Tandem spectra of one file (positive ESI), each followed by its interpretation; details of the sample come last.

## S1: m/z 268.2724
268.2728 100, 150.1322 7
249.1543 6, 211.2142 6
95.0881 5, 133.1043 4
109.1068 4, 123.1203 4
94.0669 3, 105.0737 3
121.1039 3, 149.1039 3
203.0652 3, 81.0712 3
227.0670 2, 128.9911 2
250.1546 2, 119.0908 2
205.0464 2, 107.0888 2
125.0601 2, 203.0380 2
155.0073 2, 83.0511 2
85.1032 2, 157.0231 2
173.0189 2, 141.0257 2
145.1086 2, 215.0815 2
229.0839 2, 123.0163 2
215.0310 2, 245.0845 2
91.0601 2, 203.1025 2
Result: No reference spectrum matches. Formula: undetermined. RT = 5.8 min

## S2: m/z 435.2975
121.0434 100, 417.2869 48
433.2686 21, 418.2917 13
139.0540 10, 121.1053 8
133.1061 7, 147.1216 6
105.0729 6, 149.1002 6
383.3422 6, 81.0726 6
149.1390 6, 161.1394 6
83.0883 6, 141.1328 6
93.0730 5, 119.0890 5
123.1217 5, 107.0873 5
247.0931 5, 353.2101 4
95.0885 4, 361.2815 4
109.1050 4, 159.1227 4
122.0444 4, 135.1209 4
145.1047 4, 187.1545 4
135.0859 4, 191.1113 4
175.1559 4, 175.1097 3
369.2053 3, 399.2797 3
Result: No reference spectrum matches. Formula: undetermined. Mass differences fit H2O to 417.2869. By mass alone: 161.1394 C6H17N4O+, 149.1390 C5H17N4O+. RT = 5.8 min

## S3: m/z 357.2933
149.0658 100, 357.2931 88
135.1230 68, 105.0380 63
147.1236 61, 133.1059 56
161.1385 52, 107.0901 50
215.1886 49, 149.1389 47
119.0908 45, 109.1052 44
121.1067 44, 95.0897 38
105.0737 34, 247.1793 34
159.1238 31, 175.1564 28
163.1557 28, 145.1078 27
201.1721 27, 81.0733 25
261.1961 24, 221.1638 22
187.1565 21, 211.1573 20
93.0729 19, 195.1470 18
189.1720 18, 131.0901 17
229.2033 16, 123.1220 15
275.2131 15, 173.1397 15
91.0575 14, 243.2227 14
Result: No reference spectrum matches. Formula: undetermined. By mass alone: 163.1557 C6H19N4O+, 149.1389 C5H17N4O+, 147.1236 C5H15N4O+. RT = 6.0 min

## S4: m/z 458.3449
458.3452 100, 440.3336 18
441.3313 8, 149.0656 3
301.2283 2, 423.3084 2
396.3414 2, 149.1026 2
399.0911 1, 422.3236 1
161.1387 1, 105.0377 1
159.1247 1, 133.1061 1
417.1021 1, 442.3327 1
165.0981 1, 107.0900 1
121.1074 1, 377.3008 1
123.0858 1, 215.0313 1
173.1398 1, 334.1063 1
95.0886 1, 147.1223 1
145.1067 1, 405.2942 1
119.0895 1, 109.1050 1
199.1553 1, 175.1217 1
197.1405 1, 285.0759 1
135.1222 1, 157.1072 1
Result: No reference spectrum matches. Formula: undetermined. Mass differences fit H2O to 440.3336, H2O + NH3 to 423.3084. By mass alone: 161.1387 C6H17N4O+. RT = 6.0 min

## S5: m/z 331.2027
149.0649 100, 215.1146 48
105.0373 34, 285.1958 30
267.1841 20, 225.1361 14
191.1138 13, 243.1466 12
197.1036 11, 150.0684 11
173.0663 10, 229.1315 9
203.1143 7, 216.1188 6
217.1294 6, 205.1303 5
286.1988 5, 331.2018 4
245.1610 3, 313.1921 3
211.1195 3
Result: Tentative composition C19H27N2O3+. The call may need more than this one scan. Some main peaks are unassigned, so the spectrum may be mixed. RT = 6.1 min

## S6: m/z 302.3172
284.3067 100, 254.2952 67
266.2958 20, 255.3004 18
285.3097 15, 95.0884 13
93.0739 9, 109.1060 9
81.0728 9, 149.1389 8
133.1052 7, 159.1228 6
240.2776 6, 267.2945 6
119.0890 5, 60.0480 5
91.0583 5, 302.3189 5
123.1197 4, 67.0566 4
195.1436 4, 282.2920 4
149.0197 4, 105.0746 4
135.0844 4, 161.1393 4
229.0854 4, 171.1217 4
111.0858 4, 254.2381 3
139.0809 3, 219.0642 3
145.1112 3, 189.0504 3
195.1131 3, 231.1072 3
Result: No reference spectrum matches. Formula: undetermined. Mass differences fit H2O to 284.3067, 2 H2O to 266.2958. RT = 6.2 min

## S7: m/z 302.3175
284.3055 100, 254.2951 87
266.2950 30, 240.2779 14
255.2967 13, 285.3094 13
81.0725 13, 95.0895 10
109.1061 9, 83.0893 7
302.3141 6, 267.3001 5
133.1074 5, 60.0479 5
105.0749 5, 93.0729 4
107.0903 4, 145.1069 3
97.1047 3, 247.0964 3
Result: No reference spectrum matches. Formula: undetermined. Mass differences fit H2O to 284.3055, 2 H2O to 266.2950. RT = 6.3 min

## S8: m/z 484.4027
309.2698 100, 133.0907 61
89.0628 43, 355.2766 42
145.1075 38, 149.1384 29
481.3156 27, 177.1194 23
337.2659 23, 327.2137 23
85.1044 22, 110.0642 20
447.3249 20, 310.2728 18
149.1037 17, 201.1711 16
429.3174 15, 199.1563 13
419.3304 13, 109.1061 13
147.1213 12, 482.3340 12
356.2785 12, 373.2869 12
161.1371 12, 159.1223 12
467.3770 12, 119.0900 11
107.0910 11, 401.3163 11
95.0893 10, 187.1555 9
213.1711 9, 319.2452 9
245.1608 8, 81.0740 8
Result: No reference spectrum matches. Formula: undetermined. Mass differences fit NH3 to 467.3770. By mass alone: 149.1384 C5H17N4O+. RT = 6.3 min

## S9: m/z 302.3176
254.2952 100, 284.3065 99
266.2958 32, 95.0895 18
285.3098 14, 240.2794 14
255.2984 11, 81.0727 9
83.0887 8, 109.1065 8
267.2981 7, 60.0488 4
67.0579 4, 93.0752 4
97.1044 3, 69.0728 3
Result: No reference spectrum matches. Formula: undetermined. Mass differences fit H2O to 284.3065, 2 H2O to 266.2958. RT = 6.4 min

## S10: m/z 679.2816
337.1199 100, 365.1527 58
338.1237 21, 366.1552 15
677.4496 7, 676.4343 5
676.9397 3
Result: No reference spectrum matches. Ranked ion formulas (unconfirmed): C30H47O17+ (score 0.28, explains 80%). RT = 6.6 min

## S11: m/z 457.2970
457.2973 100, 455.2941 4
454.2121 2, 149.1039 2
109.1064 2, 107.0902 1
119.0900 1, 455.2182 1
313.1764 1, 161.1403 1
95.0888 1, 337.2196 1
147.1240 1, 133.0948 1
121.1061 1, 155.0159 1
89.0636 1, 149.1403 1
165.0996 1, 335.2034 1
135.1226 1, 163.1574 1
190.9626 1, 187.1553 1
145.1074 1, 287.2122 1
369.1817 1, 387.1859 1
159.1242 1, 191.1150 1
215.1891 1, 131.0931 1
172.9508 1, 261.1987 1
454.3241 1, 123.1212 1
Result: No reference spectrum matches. Formula: undetermined. By mass alone: 161.1403 C6H17N4O+, 149.1403 C5H17N4O+, 147.1240 C5H15N4O+. RT = 6.7 min

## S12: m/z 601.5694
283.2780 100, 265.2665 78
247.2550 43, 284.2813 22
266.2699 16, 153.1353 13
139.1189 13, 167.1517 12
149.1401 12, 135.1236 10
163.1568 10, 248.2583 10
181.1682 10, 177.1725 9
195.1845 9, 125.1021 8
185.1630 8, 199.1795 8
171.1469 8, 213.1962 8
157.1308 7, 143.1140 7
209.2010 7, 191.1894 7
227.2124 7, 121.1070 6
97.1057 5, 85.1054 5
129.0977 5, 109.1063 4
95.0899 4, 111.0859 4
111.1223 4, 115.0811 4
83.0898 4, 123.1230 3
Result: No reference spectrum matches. Formula: undetermined. By mass alone: 163.1568 C6H19N4O+, 149.1401 C5H17N4O+. RT = 7.1 min

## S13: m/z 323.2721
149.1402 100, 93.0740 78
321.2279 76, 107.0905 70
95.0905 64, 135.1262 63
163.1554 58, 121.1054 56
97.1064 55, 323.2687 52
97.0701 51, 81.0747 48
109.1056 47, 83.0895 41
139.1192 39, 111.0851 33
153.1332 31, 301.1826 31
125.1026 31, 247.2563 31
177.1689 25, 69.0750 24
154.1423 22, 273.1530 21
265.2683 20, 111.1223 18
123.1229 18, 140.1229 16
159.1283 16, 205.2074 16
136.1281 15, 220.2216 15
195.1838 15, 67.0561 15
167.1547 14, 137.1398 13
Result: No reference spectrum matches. Formula: undetermined. RT = 7.1 min

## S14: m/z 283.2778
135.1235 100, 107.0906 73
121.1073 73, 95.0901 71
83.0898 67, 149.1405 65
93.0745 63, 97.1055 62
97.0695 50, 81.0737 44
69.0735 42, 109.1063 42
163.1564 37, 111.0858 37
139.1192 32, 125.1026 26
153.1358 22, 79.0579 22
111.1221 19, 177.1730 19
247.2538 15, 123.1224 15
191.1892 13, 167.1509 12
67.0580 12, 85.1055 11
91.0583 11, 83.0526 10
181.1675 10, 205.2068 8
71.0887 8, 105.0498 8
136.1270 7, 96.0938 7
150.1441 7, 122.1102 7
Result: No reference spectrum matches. Formula: undetermined. Mass differences fit 2 H2O to 247.2538. RT = 7.1 min

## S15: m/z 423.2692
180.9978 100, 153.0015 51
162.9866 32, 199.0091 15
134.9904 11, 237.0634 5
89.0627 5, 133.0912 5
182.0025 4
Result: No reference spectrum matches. Ranked ion formulas (unconfirmed): C23H39N2O3S+ (score 0.16, explains 84%). RT = 7.5 min

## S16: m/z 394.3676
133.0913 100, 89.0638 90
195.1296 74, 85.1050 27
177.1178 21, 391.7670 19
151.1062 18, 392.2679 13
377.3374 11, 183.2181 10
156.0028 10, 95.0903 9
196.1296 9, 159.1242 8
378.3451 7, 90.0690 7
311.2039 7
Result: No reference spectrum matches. Formula: undetermined. Mass differences fit NH3 to 377.3374. By mass alone: 151.1062 C5H15N2O3+. RT = 7.6 min

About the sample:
Organism or sample type: Homo sapiens
Instrument: impact
Study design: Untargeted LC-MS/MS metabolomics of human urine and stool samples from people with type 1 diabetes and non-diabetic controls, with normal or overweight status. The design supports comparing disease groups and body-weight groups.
Material: Urine
Method: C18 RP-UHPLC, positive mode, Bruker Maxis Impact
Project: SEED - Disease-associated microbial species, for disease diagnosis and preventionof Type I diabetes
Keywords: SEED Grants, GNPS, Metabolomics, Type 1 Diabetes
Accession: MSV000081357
